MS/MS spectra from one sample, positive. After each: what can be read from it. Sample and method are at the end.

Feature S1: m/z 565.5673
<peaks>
{281.2955, 16} [C18H37N2+]
{282.2798, 100} [C18H36NO+]
{283.2834, 20}
{284.2868, 2}
{299.3062, 25} [C18H39N2O+]
{300.3096, 5}
{309.3273, 18} [C20H41N2+]
{310.3113, 99} [C20H40NO+]
{311.3142, 20}
{312.3171, 2}
{327.3370, 20} [C20H43N2O+]
{328.3409, 6}
{565.5658, 8} [C36H73N2O2+ (precursor)]
</peaks>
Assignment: Likely N-[2-(hexadecanoylamino)ethyl]octadecanamide, CCCCCCCCCCCCCCCCCC(=O)NCCNC(=O)CCCCCCCCCCCCCCC or a close isomer (C36H72N2O2, [M+H]+). Likely class: Fatty Acyls. Confidence 0.73. Elutes at 10.0 min.
Ranked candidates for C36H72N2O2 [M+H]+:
- N-[2-(hexadecanoylamino)ethyl]octadecanamide, CCCCCCCCCCCCCCCCCC(=O)NCCNC(=O)CCCCCCCCCCCCCCC, p=0.73
- not listed, p=0.27

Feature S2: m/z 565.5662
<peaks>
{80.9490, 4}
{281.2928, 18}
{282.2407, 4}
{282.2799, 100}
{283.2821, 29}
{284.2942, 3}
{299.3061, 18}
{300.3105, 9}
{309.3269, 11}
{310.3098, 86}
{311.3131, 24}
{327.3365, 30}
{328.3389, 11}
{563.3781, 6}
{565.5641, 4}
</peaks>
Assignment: Tentative composition C36H73N2O2+. The call may need more than this one scan. Elutes at 9.9 min.

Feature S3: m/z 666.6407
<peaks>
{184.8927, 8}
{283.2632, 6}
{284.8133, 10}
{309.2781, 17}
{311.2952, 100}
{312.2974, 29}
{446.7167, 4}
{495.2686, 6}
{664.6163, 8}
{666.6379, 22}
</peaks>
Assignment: Reads as siloxane background ion. A better scan would help confirm this. Confidence 0.93. Elutes at 9.4 min.

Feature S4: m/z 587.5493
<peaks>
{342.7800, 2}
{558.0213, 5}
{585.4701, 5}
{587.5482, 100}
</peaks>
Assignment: Ion formula C36H72N2NaO2+; adduct and structure open. This ion alone may not settle the call. Elutes at 10.0 min.

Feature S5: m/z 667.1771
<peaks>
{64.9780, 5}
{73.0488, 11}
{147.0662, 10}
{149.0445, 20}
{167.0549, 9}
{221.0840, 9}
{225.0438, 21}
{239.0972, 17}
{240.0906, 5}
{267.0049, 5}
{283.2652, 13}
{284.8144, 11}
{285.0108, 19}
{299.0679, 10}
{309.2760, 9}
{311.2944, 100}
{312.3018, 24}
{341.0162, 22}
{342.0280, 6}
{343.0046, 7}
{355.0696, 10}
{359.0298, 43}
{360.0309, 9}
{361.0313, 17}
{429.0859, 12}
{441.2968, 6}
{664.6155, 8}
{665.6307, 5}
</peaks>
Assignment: Reads as siloxane background ion. Confidence 0.95. Elutes at 9.6 min.

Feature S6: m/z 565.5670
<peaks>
{281.2963, 18} [C18H37N2+]
{282.2798, 100} [C18H36NO+]
{283.2831, 24}
{284.2829, 2}
{299.3072, 26} [C18H39N2O+]
{300.3079, 4}
{301.3116, 1}
{309.3268, 16} [C20H41N2+]
{310.3114, 94} [C20H40NO+]
{311.3148, 18}
{312.3212, 3}
{327.3371, 22} [C20H43N2O+]
{328.3393, 5}
{329.3452, 1}
{563.4304, 2}
{565.5668, 8} [C36H73N2O2+ (precursor)]
</peaks>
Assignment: Likely N-[2-(hexadecanoylamino)ethyl]octadecanamide, CCCCCCCCCCCCCCCCCC(=O)NCCNC(=O)CCCCCCCCCCCCCCC or a close isomer (C36H72N2O2, [M+H]+). Confidence 0.73. Elutes at 10.0 min.
Ranked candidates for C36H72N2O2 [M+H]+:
- N-[2-(hexadecanoylamino)ethyl]octadecanamide, CCCCCCCCCCCCCCCCCC(=O)NCCNC(=O)CCCCCCCCCCCCCCC, p=0.73
- not listed, p=0.27

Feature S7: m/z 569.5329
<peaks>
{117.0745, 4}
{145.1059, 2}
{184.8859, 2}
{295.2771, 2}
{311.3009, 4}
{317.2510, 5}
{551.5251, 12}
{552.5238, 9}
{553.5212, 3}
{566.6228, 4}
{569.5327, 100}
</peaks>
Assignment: Reads as inorganic or metal-containing ion. A better scan would help confirm this. Confidence 0.78. Elutes at 8.5 min.

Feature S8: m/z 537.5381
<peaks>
{80.9475, 5}
{281.2928, 16}
{282.2802, 100} [C18H36NO+]
{283.2828, 36}
{284.8133, 7}
{285.0083, 6}
{299.3063, 13} [C18H39N2O+]
{363.7950, 8}
{534.4830, 6}
</peaks>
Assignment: Tentatively N-[2-(hexadecanoylamino)ethyl]hexadecanamide, CCCCCCCCCCCCCCCC(=O)NCCNC(=O)CCCCCCCCCCCCCCC or a related isomer (C34H68N2O2, [M+H]+). A better scan would help confirm this. Confidence 0.64. Elutes at 9.5 min.
Ranked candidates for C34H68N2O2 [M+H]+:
- N-[2-(hexadecanoylamino)ethyl]hexadecanamide, CCCCCCCCCCCCCCCC(=O)NCCNC(=O)CCCCCCCCCCCCCCC, p=0.64
- not listed, p=0.36

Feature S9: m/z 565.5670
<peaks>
{281.2954, 17} [C18H37N2+]
{282.2800, 97} [C18H36NO+]
{283.2834, 19}
{284.2860, 1}
{299.3062, 21} [C18H39N2O+]
{300.3100, 5}
{309.3268, 17} [C20H41N2+]
{310.3112, 100} [C20H40NO+]
{311.3147, 20}
{312.3171, 3}
{327.3371, 22} [C20H43N2O+]
{328.3405, 5}
{565.5671, 9} [C36H73N2O2+ (precursor)]
</peaks>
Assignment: Likely N-[2-(hexadecanoylamino)ethyl]octadecanamide, CCCCCCCCCCCCCCCCCC(=O)NCCNC(=O)CCCCCCCCCCCCCCC or a close isomer (C36H72N2O2, [M+H]+). Likely class: Fatty Acyls. Confidence 0.73. Elutes at 10.1 min.
Ranked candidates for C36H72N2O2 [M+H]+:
- N-[2-(hexadecanoylamino)ethyl]octadecanamide, CCCCCCCCCCCCCCCCCC(=O)NCCNC(=O)CCCCCCCCCCCCCCC, p=0.73
- not listed, p=0.27

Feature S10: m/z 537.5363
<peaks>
{253.0422, 6}
{281.2943, 20}
{282.2799, 100} [C18H36NO+]
{283.2823, 23}
{299.3060, 29} [C18H39N2O+]
{300.3116, 4}
{309.1056, 7}
{318.7972, 11}
{336.8041, 4}
{354.8145, 4}
{355.0738, 5}
{365.1706, 4}
{381.8006, 5}
{408.7825, 4}
{453.7856, 6}
{489.8044, 5}
{499.2796, 5}
{537.5347, 4} [C34H69N2O2+ (precursor)]
</peaks>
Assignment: Tentatively N-[2-(hexadecanoylamino)ethyl]hexadecanamide, CCCCCCCCCCCCCCCC(=O)NCCNC(=O)CCCCCCCCCCCCCCC or a related isomer (C34H68N2O2, [M+H]+). Confidence 0.64. Elutes at 10.0 min.
Ranked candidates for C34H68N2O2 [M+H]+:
- N-[2-(hexadecanoylamino)ethyl]hexadecanamide, CCCCCCCCCCCCCCCC(=O)NCCNC(=O)CCCCCCCCCCCCCCC, p=0.64
- not listed, p=0.36

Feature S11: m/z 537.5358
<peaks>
{256.2592, 6}
{281.2945, 14}
{282.2797, 100} [C18H36NO+]
{283.2832, 15}
{299.3054, 14} [C18H39N2O+]
{300.3104, 6}
{309.1023, 5}
{311.2895, 4}
{318.7935, 9}
{336.8041, 4}
{355.0746, 4}
{363.1756, 3}
{363.7947, 9}
{365.1675, 4}
{381.8014, 4}
{408.7886, 8}
{453.7821, 4}
{499.2655, 4}
</peaks>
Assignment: Tentatively N-[2-(hexadecanoylamino)ethyl]hexadecanamide, CCCCCCCCCCCCCCCC(=O)NCCNC(=O)CCCCCCCCCCCCCCC or a related isomer (C34H68N2O2, [M+H]+). Likely class: Fatty Acyls. Confidence 0.64. Elutes at 10.1 min.
Ranked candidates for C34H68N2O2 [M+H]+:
- N-[2-(hexadecanoylamino)ethyl]hexadecanamide, CCCCCCCCCCCCCCCC(=O)NCCNC(=O)CCCCCCCCCCCCCCC, p=0.64
- not listed, p=0.36

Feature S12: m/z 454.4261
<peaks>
{71.0865, 3}
{79.0540, 2}
{83.0872, 1}
{85.1020, 6} [C6H13+]
{86.1026, 1}
{93.0704, 5} [C7H9+]
{95.0890, 1}
{96.0785, 1}
{97.1006, 1}
{121.1017, 11} [C9H13+]
{123.1156, 1}
{138.1283, 68} [C9H16N+]
{139.1321, 6}
{149.0980, 1}
{156.1414, 1}
{166.1227, 79} [C10H16NO+]
{167.1263, 14}
{184.1339, 48} [C10H18NO2+]
{185.1371, 9}
{268.3014, 22} [C18H38N+ (loss of C10H18O3)]
{269.3025, 5}
{270.3160, 100} [C18H40N+ (loss of C10H16O3)]
{271.3194, 21}
{272.3250, 2}
{284.8173, 1}
{338.3441, 2}
{339.3423, 1}
{352.3606, 1}
{353.3645, 2}
{408.4199, 28} [C27H54NO+ (loss of CH2O2)]
{409.4266, 11}
{410.4210, 1}
{436.4141, 30} [C28H54NO2+ (loss of H2O)]
{437.4165, 11}
{438.4221, 1}
{454.4225, 2} [C28H56NO3+ (precursor)]
</peaks>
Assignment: Tentatively 10-(octadecylamino)-10-oxodecanoic acid, CCCCCCCCCCCCCCCCCCNC(=O)CCCCCCCCC(=O)O or a related isomer (C28H55NO3, [M+H]+). Likely class: Fatty Acyls. Confidence 0.69. Elutes at 9.2 min.
Ranked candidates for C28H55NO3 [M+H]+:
- 10-(octadecylamino)-10-oxodecanoic acid, CCCCCCCCCCCCCCCCCCNC(=O)CCCCCCCCC(=O)O, p=0.69
- not listed, p=0.31

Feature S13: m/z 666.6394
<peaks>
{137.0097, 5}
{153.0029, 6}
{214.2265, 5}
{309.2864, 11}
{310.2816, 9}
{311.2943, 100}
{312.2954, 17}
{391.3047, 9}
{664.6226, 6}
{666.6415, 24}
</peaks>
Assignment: Tentative formulas, best first: C42H84NO4+ 0.50. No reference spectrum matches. Elutes at 8.9 min.

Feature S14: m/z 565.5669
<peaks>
{80.9503, 4}
{281.2959, 18} [C18H37N2+]
{282.2799, 100} [C18H36NO+]
{283.2842, 25}
{284.2874, 3}
{299.3067, 16} [C18H39N2O+]
{300.3125, 7}
{309.3259, 14} [C20H41N2+]
{310.3102, 86} [C20H40NO+]
{311.3126, 15}
{327.3358, 20}
{328.3443, 6}
{562.4304, 3}
{563.3779, 4}
{565.5664, 9} [C36H73N2O2+ (precursor)]
</peaks>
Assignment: Likely N-[2-(hexadecanoylamino)ethyl]octadecanamide, CCCCCCCCCCCCCCCCCC(=O)NCCNC(=O)CCCCCCCCCCCCCCC or a close isomer (C36H72N2O2, [M+H]+). Likely class: Fatty Acyls. Confidence 0.73. Elutes at 10.6 min.
Ranked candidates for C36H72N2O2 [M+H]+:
- N-[2-(hexadecanoylamino)ethyl]octadecanamide, CCCCCCCCCCCCCCCCCC(=O)NCCNC(=O)CCCCCCCCCCCCCCC, p=0.73
- not listed, p=0.27

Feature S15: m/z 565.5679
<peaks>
{281.2960, 18} [C18H37N2+]
{282.2231, 1}
{282.2799, 100} [C18H36NO+]
{283.2852, 18}
{284.2913, 2}
{284.8147, 1}
{299.3047, 23}
{300.3107, 3}
{309.3269, 16} [C20H41N2+]
{310.3108, 87} [C20H40NO+]
{311.3140, 19}
{312.3171, 2}
{327.3369, 21} [C20H43N2O+]
{328.3393, 4}
{342.7739, 2}
{562.4045, 2}
{562.5346, 1}
{563.3741, 2}
{565.5682, 9} [C36H73N2O2+ (precursor)]
</peaks>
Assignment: Likely N-[2-(hexadecanoylamino)ethyl]octadecanamide, CCCCCCCCCCCCCCCCCC(=O)NCCNC(=O)CCCCCCCCCCCCCCC or a close isomer (C36H72N2O2, [M+H]+). Likely class: Fatty Acyls. Confidence 0.73. Elutes at 10.0 min.
Ranked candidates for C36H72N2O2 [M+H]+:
- N-[2-(hexadecanoylamino)ethyl]octadecanamide, CCCCCCCCCCCCCCCCCC(=O)NCCNC(=O)CCCCCCCCCCCCCCC, p=0.73
- not listed, p=0.27

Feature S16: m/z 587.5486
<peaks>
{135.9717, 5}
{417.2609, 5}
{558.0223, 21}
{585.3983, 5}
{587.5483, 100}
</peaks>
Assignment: Ion formula C36H72N2NaO2+; adduct and structure open. This ion alone may not settle the call. Elutes at 10.6 min.

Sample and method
Species: Acinonyx jubatus
Mass spectrometer: maXis
Extract: 50% methanol
Method: C18 UHPLC, maXis Q-TOF, positive mode
Treatment: beef-only diet
Material: feces
Data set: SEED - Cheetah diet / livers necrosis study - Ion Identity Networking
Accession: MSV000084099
